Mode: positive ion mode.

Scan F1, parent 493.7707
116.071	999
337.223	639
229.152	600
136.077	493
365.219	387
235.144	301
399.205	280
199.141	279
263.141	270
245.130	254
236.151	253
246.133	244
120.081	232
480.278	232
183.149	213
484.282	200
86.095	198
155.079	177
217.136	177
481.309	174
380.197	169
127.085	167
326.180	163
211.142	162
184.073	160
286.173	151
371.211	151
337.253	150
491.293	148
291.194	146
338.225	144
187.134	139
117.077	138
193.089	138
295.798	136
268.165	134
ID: Low-mass fragments fit 120.081 C8H10N+, 116.071 C5H10NO2+. No formula scored well. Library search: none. tR 263 s.

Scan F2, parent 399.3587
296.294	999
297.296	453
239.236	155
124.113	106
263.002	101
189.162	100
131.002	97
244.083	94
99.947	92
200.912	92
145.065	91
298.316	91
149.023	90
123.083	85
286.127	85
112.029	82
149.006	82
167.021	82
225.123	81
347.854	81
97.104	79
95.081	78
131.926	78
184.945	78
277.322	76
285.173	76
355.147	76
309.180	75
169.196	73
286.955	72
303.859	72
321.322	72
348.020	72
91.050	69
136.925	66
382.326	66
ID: C23H47N2O3+; most likely C23H46N2O3 as [M+H]+. No structure assigned. Class: Carboxylic acids and derivatives. tR 402 s.
Possible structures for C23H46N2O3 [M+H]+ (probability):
pendecamaine, CCCCCCCCCCCCCCCC(=O)NCCC[N+](C)(C)CC(=O)[O-]: 0.47
not listed: 0.53
Annotated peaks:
91.050 = C2H7N2O2+
145.065 = C10H9O+
189.162 = C14H21+
239.236 = C16H31O+ (C7H16N2O2 lost)
296.294 = C19H38NO+ (C4H9NO2 lost)

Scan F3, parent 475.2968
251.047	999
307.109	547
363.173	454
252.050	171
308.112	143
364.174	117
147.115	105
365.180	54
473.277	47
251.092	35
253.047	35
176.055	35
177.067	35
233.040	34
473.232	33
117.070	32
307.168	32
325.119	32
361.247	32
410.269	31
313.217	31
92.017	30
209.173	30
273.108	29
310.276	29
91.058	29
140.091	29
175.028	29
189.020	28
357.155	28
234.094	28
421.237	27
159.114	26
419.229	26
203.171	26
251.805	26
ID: Tentatively bis(2,4-ditert-butylphenyl) hydrogen phosphate, CC(C)(C)c1ccc(OP(=O)(O)Oc2ccc(C(C)(C)C)cc2C(C)(C)C)c(C(C)(C)C)c1 (C28H43O4P, [M+H]+). Class: Organic phosphoric acids and derivatives. tR 500 s.
Possible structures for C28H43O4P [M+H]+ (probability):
bis(2,4-ditert-butylphenyl) hydrogen phosphate, CC(C)(C)c1ccc(OP(=O)(O)Oc2ccc(C(C)(C)C)cc2C(C)(C)C)c(C(C)(C)C)c1: 0.67
not listed: 0.33
Annotated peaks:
147.115 = C11H15+
307.109 = C16H20O4P+ (C12H24 lost)
363.173 = C20H28O4P+ (C8H16 lost)

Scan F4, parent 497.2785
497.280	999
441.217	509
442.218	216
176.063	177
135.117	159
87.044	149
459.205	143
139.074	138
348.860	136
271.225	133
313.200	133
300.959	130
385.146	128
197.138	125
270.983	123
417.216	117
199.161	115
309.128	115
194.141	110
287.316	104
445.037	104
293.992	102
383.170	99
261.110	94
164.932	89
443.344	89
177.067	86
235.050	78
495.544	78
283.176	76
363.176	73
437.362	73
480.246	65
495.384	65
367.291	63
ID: Ion formula probably C28H43NaO4P+. Another ion of the same compound would help confirm this. tR 501 s.

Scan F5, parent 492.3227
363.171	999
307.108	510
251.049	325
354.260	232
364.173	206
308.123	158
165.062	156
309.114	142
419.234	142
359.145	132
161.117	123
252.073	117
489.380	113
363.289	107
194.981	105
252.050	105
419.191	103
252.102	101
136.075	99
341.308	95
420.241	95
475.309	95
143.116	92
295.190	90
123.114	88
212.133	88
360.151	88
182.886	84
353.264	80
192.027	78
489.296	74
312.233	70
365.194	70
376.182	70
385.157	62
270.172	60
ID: Ion formula probably C28H47NO4P+. Another ion of the same compound would help confirm this. tR 504 s.

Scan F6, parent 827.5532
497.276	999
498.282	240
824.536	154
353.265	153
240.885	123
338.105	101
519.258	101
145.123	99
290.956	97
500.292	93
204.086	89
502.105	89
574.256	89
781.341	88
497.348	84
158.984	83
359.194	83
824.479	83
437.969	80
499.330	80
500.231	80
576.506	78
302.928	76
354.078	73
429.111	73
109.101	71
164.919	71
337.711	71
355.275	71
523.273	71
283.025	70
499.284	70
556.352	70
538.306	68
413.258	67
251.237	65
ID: Low-mass fragments fit 145.123 C8H17O2+, 109.101 C8H13+. No formula scored well. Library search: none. tR 505 s.

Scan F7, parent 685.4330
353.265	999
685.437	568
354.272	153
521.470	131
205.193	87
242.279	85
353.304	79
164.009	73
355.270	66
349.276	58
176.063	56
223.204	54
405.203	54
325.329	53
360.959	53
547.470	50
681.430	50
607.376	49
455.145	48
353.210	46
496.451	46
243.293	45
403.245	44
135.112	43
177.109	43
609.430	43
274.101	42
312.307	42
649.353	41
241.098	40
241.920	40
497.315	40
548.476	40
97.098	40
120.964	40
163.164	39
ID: Ion formula probably C42H63NaO4P+. Another ion of the same compound would help confirm this. tR 509 s.

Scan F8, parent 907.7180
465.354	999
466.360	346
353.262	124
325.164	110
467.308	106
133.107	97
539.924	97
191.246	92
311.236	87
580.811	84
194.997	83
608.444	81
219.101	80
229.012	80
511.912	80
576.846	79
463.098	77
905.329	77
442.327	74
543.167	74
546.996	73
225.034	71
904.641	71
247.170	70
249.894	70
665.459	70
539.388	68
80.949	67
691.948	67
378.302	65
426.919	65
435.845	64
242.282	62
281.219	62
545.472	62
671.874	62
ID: Ion formula probably C61H95O5+. tR 509 s.
Annotated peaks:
219.101 = C13H15O3+
247.170 = C16H23O2+
311.236 = C22H31O+
465.354 = C28H49O5+
539.388 = C38H51O2+
545.472 = C39H61O+
665.459 = C45H61O4+

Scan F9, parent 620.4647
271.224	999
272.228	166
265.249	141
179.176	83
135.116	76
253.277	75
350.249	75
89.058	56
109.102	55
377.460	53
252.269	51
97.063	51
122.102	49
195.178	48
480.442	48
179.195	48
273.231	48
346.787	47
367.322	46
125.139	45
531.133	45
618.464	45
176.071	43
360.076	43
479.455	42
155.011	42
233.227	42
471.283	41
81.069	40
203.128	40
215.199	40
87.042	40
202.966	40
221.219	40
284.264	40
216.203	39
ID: Ion formula probably C33H67NO7P+. Class: Glycerophospholipids. tR 526 s.
Annotated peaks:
81.069 = C6H9+
135.116 = C10H15+
176.071 = C10H10NO2+
203.128 = C10H19O4+
215.199 = C13H27O2+
233.227 = C17H29+
252.269 = C17H34N+
271.224 = C16H31O3+
367.322 = C23H43O3+
480.442 = C30H58NO3+ (C3H9O4P lost)

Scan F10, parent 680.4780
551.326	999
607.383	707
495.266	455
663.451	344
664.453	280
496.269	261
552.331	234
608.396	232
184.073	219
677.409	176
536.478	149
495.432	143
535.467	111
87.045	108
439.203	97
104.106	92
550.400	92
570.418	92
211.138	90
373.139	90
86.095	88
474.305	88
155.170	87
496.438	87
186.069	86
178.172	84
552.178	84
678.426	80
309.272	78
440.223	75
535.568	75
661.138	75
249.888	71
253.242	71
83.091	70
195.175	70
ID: Ion formula probably C42H67NO4P+. Class: Organic phosphoric acids and derivatives. tR 566 s.
Annotated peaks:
184.073 = C5H15NO4P+
195.175 = C13H23O+
439.203 = C26H32O4P+
495.266 = C30H40O4P+ (C12H27N lost)
551.326 = C34H48O4P+ (C8H19N lost)
663.451 = C42H64O4P+ (NH3 lost)

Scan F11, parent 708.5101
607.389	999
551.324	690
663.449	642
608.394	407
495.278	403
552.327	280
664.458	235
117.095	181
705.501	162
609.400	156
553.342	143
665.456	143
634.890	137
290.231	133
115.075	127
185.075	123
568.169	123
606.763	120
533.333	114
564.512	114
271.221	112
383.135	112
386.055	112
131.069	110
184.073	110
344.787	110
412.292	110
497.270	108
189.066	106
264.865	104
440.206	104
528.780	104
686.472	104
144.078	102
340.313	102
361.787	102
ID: Mass differences fit C2H7N to 663.449. No formula scored well. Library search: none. tR 569 s.

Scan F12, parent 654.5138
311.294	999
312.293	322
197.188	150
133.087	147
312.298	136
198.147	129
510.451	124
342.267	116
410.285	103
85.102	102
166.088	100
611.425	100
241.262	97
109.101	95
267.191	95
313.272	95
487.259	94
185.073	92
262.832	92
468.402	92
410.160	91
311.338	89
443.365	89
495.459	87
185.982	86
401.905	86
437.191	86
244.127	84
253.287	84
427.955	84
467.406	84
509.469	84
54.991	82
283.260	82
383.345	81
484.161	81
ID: Tentatively CCCCCCCCCCCCCCCCCC(=O)OCCOCCOCCOCCOCCOCCOCCOCCO or a related isomer (C34H68O10, [M+NH4]+). tR 573 s.
Possible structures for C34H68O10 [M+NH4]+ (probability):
CCCCCCCCCCCCCCCCCC(=O)OCCOCCOCCOCCOCCOCCOCCOCCO: 0.57
not listed: 0.43
Annotated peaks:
85.102 = C6H13+
109.101 = C8H13+
197.188 = C13H25O+
198.147 = C11H20NO2+
253.287 = C18H37+
311.294 = C20H39O2+
313.272 = C19H37O3+
510.451 = C31H60NO4+ (C3H12O6 lost)

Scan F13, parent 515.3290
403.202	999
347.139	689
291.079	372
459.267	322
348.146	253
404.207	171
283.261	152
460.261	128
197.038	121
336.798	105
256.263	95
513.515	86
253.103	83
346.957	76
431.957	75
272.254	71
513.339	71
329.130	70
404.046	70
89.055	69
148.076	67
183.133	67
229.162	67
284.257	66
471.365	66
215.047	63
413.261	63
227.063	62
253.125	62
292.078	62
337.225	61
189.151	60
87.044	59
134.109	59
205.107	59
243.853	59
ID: C31H48O4P+; most likely C31H47O4P as [M+H]+. No structure assigned. tR 574 s.
Possible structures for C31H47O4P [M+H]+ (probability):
CC(=O)CP(=O)(Oc1ccc(C(C)(C)C)cc1C(C)(C)C)Oc1ccc(C(C)(C)C)cc1C(C)(C)C (in silico): 0.06
CC(C)(C)c1cc2c(c(C(C)(C)C)c1)OP(=O)(O)Oc1c(cc(C(C)(C)C)cc1C(C)(C)C)CCC2: 0.06
not listed: 0.88
Annotated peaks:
291.079 = C15H16O4P+
329.130 = C19H22O3P+ (C12H26O lost)
347.139 = C19H24O4P+ (C12H24 lost)
403.202 = C23H32O4P+ (C8H16 lost)
459.267 = C27H40O4P+ (C4H8 lost)

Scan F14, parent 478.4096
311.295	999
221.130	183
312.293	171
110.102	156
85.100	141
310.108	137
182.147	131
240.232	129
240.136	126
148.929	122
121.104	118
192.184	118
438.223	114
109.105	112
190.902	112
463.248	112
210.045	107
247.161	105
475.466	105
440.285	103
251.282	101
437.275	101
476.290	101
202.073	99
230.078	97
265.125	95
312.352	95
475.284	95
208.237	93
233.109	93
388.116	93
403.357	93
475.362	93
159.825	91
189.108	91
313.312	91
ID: Ion formula probably C26H56NO6+. Much of the strong signal is not assigned to this ion. tR 580 s.

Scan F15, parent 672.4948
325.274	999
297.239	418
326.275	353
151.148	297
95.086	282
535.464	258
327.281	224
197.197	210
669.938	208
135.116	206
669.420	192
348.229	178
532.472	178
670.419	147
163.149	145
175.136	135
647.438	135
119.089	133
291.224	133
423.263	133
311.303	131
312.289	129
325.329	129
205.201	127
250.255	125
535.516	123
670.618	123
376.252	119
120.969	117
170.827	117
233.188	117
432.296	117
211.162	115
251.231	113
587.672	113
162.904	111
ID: Low-mass fragments fit 151.148 C11H19+, 95.086 C7H11+. No formula scored well. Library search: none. tR 587 s.

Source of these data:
Study organism: Homo sapiens
Instrument: maXis
Preparation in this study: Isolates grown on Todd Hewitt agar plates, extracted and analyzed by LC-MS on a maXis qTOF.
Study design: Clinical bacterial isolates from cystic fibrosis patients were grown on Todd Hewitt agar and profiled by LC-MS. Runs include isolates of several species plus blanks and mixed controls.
Medium: Todd Hewitt agar
Material: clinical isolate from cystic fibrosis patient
Title: CF Strains Todd Hewitt Agar
Accession: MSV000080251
